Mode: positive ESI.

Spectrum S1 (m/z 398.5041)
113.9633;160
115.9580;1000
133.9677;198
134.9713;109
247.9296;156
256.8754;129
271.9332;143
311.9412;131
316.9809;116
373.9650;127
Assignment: Reads as inorganic or metal-containing ion. tR 50 s.

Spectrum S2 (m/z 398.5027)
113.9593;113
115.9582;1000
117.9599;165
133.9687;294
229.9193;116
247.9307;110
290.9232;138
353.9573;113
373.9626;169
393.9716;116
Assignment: Reads as inorganic or metal-containing ion. tR 53 s.

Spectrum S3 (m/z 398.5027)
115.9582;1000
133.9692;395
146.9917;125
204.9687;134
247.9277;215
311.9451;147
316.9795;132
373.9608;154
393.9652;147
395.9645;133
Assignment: Reads as inorganic or metal-containing ion. A better scan would help confirm this. tR 59 s.

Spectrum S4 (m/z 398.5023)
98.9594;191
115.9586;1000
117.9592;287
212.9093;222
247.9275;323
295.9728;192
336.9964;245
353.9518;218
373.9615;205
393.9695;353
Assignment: Reads as inorganic or metal-containing ion. A better scan would help confirm this. tR 86 s.

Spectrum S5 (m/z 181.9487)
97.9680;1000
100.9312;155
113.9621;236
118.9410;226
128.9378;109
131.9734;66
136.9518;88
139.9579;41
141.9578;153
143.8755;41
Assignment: Reads as inorganic or metal-containing ion. tR 300 s.

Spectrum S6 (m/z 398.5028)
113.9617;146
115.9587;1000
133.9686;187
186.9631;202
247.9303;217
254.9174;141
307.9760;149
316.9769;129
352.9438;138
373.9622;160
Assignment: Reads as inorganic or metal-containing ion. A better scan would help confirm this. tR 319 s.

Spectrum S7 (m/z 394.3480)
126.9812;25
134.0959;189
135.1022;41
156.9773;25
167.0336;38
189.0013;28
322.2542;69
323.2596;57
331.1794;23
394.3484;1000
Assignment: Composition C28H44N+; not identified further. A better scan would help confirm this. tR 421 s.

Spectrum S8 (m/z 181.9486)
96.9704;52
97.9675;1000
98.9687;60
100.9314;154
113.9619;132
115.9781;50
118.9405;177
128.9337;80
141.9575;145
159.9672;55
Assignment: Reads as inorganic or metal-containing ion. tR 540 s.

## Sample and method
Acquired on: maXis
Sample metadata: method: aqueous extract, maXis; run type: blank
Dataset: Human dataset
Keywords: Human, Gastrointestinal tract
